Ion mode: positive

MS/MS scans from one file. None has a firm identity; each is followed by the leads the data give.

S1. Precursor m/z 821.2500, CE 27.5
139.039 487 C7H7O3+
163.039 921 C9H7O3+
165.018 343 C8H5O4+
165.055 424 C9H9O3+
179.034 726 C9H7O4+
191.034 500 C10H7O4+
209.044 559 C10H9O5+
311.055 456 C17H11O6+
327.086 356 C18H15O6+
329.065 310 C17H13O7+
447.108 400 C25H19O8+
465.118 646 C25H21O9+
479.134 476 C26H23O9+
497.144 999 C26H25O10+
Best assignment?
Likely formula C38H44O20 ([M+H]+, ion C38H45O20+).

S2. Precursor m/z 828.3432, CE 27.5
137.060 140 C8H9O2+
153.055 398 C8H9O3+
161.060 148 C10H9O2+
167.070 882 C9H11O3+
175.075 195 C11H11O2+
187.075 209 C12H11O2+
325.107 174 C19H17O5+
337.107 184
339.122 519 C20H19O5+
341.138 441 C20H21O5+
353.138 192 C21H21O5+
355.117 999 C20H19O6+
357.133 387
369.133 143 C21H21O6+
Annotation?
Tentatively COc1cc(C(O)C(CO)Oc2c(OC)cc(C(O)C(CO)Oc3c(OC)cc(C4Oc5c(OC)cc(C=CCO)cc5C4CO)cc3OC)cc2OC)ccc1O or a related isomer (C42H50O16, [M+NH4]+).
Structure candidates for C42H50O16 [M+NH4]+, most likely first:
  COc1cc(C(O)C(CO)Oc2c(OC)cc(C(O)C(CO)Oc3c(OC)cc(C4Oc5c(OC)cc(C=CCO)cc5C4CO)cc3OC)cc2OC)ccc1O 41%
  Phyllostadimer A, COc1cc(C(O)C2COC(c3cc(OC)c(O)c(OC)c3)C(C3COC(C(O)c4ccc(O)c(OC)c4)COC3c3cc(OC)c(O)c(OC)c3)CO2)ccc1O 8%
  not listed 51%

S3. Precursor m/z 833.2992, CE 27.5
163.039 36 C9H7O3+
205.047 613 C9H10NaO4+
218.055 81 C10H11NaO4+•
232.070 73 C11H13NaO4+•
415.136 54 C20H24NaO8+
423.141 60 C22H24NaO7+
429.152 98 C21H26NaO8+
833.298 999 precursor
What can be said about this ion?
Likely formula C42H50O16 ([M+Na]+, ion C42H50NaO16+).
Structure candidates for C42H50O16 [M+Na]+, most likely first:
  COc1cc(C(O)C(CO)Oc2c(OC)cc(C(O)C(CO)Oc3c(OC)cc(C4Oc5c(OC)cc(C=CCO)cc5C4CO)cc3OC)cc2OC)ccc1O 50%
  COc1cc(C(O)C(CO)Oc2c(OC)cc(C3OCC4C(c5cc(OC)c(OC(CO)C(O)c6ccc(O)c(OC)c6)c(OC)c5)OCC34)cc2OC)ccc1O 5%
  Phyllostadimer A, COc1cc(C(O)C2COC(c3cc(OC)c(O)c(OC)c3)C(C3COC(C(O)c4ccc(O)c(OC)c4)COC3c3cc(OC)c(O)c(OC)c3)CO2)ccc1O 4%
  COc1cc(C(O)C(CO)Oc2c(OC)cc(C3OCC4C(c5cc(OC)c(OC(CO)C(O)c6cccc(O)c6OC)c(OC)c5)OCC34)cc2OC)ccc1O 4%
  not listed 37%

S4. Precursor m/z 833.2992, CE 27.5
163.039 43 C9H7O3+
175.037 405 C8H8NaO3+
453.153 43 C23H26NaO8+
833.298 999 precursor
Identity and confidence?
Likely formula C42H50O16 ([M+Na]+, ion C42H50NaO16+).
Structure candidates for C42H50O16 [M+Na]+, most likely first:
  COc1cc(C(O)C(CO)Oc2c(OC)cc(C3OCC4C(c5cc(OC)c(OC(CO)C(O)c6ccc(O)c(OC)c6)c(OC)c5)OCC34)cc2OC)ccc1O 22%
  COc1cc(C(O)C(CO)Oc2ccc(C(O)C(CO)Oc3c(OC)cc(C4OCC5C(c6cc(OC)c(O)c(OC)c6)OCC45)cc3OC)cc2OC)ccc1O 6%
  COc1cc(C(O)C(CO)Oc2c(OC)cc(C(O)C(CO)Oc3c(OC)cc(C4Oc5c(OC)cc(C=CCO)cc5C4CO)cc3OC)cc2OC)ccc1O 5%
  COc1cc(C(O)C(CO)Oc2c(OC)cc(C3OCC4C(c5cc(OC)c(OC(CO)C(O)c6cccc(O)c6OC)c(OC)c5)OCC34)cc2OC)ccc1O 4%
  not listed 63%

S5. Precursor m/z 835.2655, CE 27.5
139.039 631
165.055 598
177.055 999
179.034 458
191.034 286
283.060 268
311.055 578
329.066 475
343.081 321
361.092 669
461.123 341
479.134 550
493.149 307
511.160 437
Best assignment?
Neutral losses: C12H20O10 to 511.160. Low-mass fragments fit 139.039 C7H7O3+.

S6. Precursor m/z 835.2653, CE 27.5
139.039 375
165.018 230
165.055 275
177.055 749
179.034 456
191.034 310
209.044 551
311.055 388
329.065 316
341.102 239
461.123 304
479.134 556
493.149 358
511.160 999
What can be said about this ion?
Neutral losses: C12H20O10 to 511.160. Low-mass fragments fit 139.039 C7H7O3+.

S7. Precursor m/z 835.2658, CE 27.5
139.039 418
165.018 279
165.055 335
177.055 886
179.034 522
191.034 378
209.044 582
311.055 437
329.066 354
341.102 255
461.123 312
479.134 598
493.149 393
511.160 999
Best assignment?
Neutral losses: C12H20O10 to 511.160. Low-mass fragments fit 139.039 C7H7O3+.

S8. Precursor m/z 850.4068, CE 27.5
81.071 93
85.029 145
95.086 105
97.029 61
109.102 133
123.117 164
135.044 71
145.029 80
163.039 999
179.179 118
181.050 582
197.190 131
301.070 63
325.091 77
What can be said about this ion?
Low-mass fragments fit 123.117 C9H15+, 109.102 C8H13+, 97.029 C5H5O2+, 95.086 C7H11+, 85.029 C4H5O2+, 81.071 C6H9+.

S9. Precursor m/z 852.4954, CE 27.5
137.096 65 C9H13O+
165.091 999 C10H13O2+
323.258 47 C20H35O3+
475.342 139 C29H47O5+
What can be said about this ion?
Likely formula C41H70O17 ([M+NH4]+, ion C41H74NO17+).

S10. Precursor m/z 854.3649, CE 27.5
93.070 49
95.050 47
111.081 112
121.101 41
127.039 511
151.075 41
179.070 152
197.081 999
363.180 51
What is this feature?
Low-mass fragments fit 127.039 C6H7O3+, 111.081 C7H11O+.

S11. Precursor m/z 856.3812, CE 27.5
67.055 151 C5H7+
81.071 847 C6H9+
95.086 159 C7H11+
119.049 285 C8H7O+
123.117 765 C9H15+
137.060 927 C8H9O2+
147.044 514 C9H7O2+
151.112 144 C10H15O+
169.122 476 C10H17O2+
179.070 397 C10H11O3+
187.133 276 C10H19O3+
295.154 335 C16H23O5+
313.164 168 C16H25O6+
331.175 999 C16H27O7+
What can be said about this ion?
Likely formula C37H58O21 ([M+NH4]+, ion C37H62NO21+). Likely class: Prenol lipids.

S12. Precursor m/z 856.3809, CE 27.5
81.071 65 C6H9+
95.050 45 C6H7O+
111.081 111 C7H11O+
127.039 526 C6H7O3+
151.039 44 C8H7O3+
151.075 42 C9H11O2+
179.070 191 C10H11O3+
197.081 999 C10H13O4+
347.185 47 C20H27O5+
365.196 46 C20H29O6+
What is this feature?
Tentative composition C37H62NO21+.

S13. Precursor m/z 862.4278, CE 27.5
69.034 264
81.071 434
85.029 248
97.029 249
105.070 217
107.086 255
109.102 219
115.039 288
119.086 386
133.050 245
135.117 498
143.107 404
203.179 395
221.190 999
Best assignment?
Low-mass fragments fit 143.107 C8H15O2+, 135.117 C10H15+, 133.050 C5H9O4+, 119.086 C9H11+, 115.039 C5H7O3+, 109.102 C8H13+, 107.086 C8H11+, 105.070 C8H9+, 97.029 C5H5O2+, 85.029 C4H5O2+, 81.071 C6H9+.

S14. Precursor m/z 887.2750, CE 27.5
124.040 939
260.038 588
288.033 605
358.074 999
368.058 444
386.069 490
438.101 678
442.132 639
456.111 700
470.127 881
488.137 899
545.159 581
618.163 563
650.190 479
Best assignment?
Low-mass fragments fit 124.040 C6H6NO2+.

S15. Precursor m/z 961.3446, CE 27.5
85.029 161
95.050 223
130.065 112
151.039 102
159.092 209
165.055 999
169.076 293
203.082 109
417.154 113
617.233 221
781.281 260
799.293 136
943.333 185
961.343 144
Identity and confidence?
Neutral losses: C6H10O5 to 799.293, C6H12O6 to 781.281. Low-mass fragments fit 159.092 C10H11N2+, 151.039 C8H7O3+, 130.065 C9H8N+, 95.050 C6H7O+, 85.029 C4H5O2+. Commonly read as 159.092 (tryptophan immonium), though other structures fit.
